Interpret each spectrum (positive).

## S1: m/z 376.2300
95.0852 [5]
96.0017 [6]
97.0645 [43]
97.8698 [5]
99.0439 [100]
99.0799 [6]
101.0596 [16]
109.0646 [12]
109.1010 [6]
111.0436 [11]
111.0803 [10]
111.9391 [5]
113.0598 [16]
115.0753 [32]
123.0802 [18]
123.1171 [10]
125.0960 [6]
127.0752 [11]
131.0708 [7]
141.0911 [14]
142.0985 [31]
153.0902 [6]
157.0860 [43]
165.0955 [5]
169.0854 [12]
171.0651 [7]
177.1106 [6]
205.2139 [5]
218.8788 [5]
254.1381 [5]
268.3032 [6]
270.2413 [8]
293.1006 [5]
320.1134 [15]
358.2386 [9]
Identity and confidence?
Tentative formulas, best first: C16H35NNaO7+ (score 0.76, explains 89%). The first would be C16H35NO7 as [M+Na]+. Under C16H35NNaO7+: main product ions: 171.0651 C8H11O4+, 169.0854 C9H13O3+, 157.0860 C8H13O3+, 153.0902 C9H13O2+, 141.0911 C8H13O2+, 131.0708 C6H11O3+, 127.0752 C7H11O2+, 125.0960 C8H13O+, 123.1171 C9H15+, 123.0802 C8H11O+, 115.0753 C6H11O2+, 113.0598 C6H9O2+, 111.0803 C7H11O+, 111.0436 C6H7O2+, 109.1010 C8H13+, 109.0646 C7H9O+, 101.0596 C5H9O2+, 99.0799 C6H11O+, 99.0439 C5H7O2+, 97.0645 C6H9O+, 95.0852 C7H11+. Retention 528 s.

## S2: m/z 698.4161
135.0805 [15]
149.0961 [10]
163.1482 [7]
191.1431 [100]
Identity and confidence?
Tentative formulas, best first: C40H61NO7P+ (score 0.38, explains 100%). Fragments with one fitting formula: 163.1482 C12H19+, 149.0961 C10H13O+, 135.0805 C9H11O+. Retention 613 s.

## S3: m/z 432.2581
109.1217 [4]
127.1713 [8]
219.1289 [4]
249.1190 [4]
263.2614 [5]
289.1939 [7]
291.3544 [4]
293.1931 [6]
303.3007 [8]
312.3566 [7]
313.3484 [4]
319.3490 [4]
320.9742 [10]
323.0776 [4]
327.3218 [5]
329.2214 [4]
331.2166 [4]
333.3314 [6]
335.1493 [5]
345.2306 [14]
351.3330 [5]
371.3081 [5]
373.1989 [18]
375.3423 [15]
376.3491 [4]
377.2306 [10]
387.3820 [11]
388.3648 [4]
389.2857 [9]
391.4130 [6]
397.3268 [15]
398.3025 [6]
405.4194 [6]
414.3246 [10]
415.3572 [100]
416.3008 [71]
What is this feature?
Ion formula probably C21H38NO8+. This scan alone may not settle the call. Some main peaks are unassigned, so the spectrum may be mixed. Retention 629 s.

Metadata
Source: Homo sapiens
Acquired on: LTQ Orbitrap Velos
Preparation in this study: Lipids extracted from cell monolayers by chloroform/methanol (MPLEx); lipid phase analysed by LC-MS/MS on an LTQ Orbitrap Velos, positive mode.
This injection: method: lipidomics LC-MS/MS positive mode, LTQ Orbitrap Velos; material: hepatocarcinoma cell line cells; extract: chloroform/methanol lipid phase (MPLEx); time: 0 h; treatment: mock infection (no virus)
Project: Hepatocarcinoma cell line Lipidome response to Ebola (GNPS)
Keywords: omics, lipidomics, Ebola
